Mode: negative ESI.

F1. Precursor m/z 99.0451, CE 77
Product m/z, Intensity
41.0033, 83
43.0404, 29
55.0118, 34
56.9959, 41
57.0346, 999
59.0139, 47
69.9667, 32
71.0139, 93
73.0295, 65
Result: Neutral losses: C2H2O to 57.0346. By mass alone: 73.0295 C3H5O2-, 71.0139 C3H3O2-, 57.0346 C3H5O-, 41.0033 C2HO-. The spectrum may be mixed. RT = 461 s

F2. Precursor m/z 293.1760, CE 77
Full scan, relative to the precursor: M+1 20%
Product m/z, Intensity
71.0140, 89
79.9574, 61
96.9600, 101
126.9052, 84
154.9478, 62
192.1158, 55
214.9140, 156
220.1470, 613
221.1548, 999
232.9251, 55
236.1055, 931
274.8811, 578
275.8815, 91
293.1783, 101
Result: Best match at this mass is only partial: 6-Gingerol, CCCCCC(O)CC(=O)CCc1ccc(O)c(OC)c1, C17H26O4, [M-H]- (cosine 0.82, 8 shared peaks). Tentative formulas, best first: C17H25O4- (score 0.82, explains 50%). If C17H25O4-: fragments: 221.1548 C14H21O2-, 71.0140 C3H3O2-. RT = 710 s

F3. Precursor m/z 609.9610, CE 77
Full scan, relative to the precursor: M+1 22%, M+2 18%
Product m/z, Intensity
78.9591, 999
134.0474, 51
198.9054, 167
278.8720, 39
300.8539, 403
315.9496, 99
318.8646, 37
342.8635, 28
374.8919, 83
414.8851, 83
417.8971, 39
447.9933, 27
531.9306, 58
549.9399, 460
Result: Reads as inorganic or metal-containing ion. RT = 502 s

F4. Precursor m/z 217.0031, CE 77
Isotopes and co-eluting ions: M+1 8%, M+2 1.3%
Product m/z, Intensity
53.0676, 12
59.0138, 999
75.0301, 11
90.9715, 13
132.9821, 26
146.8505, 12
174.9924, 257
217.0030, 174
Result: Neutral losses: C2H2O to 174.9924. By mass alone: 59.0138 C2H3O2-. RT = 404 s

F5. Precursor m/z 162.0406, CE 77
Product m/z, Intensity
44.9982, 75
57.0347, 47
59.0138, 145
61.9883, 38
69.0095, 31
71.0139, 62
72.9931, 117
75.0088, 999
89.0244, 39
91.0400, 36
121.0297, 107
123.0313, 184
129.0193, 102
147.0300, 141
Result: Tentative formulas, best first: C5H8NO5- (score 0.78, explains 81%). If C5H8NO5-: peaks explained: 75.0088 C2H3O3-, 72.9931 C2HO3-, 71.0139 C3H3O2-, 59.0138 C2H3O2-, 57.0347 C3H5O-, 44.9982 CHO2-. The spectrum may be mixed. RT = 370 s

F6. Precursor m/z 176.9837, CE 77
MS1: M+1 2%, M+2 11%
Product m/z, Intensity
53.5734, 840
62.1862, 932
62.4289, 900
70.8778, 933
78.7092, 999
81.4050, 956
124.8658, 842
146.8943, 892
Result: Reads as inorganic or metal-containing ion. This scan alone may not settle the call. RT = 721 s

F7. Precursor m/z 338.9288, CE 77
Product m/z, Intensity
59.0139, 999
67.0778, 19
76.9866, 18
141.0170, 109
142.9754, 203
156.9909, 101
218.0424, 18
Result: Likely salt cluster ion: C5H10O10PK2-. RT = 359 s

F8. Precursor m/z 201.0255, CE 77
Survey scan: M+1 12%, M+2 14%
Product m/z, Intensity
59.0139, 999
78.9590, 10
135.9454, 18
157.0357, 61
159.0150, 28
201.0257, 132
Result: Tentative formulas, best first: C5H13O4S2- (score 0.12, explains 61%). RT = 588 s

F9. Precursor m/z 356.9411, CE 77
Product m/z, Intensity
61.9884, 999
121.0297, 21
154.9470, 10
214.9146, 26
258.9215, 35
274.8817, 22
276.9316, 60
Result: Tentative formulas, best first: C8H3ClFN2O11- (score 0.78, explains 50%); C10H12BrCl2N2O3- (score 0.11, explains 66%). RT = 618 s

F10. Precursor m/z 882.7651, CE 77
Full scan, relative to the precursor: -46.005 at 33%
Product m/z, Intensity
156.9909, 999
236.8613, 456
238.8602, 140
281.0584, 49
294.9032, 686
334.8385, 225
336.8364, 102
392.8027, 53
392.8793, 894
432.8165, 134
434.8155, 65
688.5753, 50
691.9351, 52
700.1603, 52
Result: Likely salt cluster ion: C12H12O24ClNa10K2-. RT = 360 s

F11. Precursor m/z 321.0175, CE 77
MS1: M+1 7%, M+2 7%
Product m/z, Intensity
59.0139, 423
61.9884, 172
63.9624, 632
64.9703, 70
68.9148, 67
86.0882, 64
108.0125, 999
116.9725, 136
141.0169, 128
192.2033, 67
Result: By mass alone: 59.0139 C2H3O2-. RT = 381 s

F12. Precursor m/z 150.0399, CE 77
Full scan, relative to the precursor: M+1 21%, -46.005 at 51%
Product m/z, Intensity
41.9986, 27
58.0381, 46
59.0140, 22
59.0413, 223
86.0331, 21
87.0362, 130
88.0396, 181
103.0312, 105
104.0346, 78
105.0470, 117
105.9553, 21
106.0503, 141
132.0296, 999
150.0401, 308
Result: Neutral losses: H2O to 132.0296, CO2 to 106.0503. RT = 424 s

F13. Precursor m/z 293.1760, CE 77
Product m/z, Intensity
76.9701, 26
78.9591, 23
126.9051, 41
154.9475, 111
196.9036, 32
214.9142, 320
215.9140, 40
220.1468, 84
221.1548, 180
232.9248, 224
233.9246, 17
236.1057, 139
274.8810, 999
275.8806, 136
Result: Tentative composition C17H25O4-. The call may need more than this one scan. Much of the strong signal is not assigned to this ion. The spectrum may be mixed. RT = 593 s

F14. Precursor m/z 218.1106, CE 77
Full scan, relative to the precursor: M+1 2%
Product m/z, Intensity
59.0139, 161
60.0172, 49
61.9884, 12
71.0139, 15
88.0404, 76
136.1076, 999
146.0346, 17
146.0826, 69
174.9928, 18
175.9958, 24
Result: Not annotated. RT = 304 s

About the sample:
Source: Mus musculus
Acquired on: Thermo orbitrap exploris 240
This injection: treatment: 13C-labelled BCAA (Leu, Ile, Val) tracer; genotype: MBC knockout; material: differentiated brown adipocytes; time: 24 h; chromatography: HILIC; ACQUITY UPLC BEH Amide (100 × 2.1mm, 1.7um); Cell
Project: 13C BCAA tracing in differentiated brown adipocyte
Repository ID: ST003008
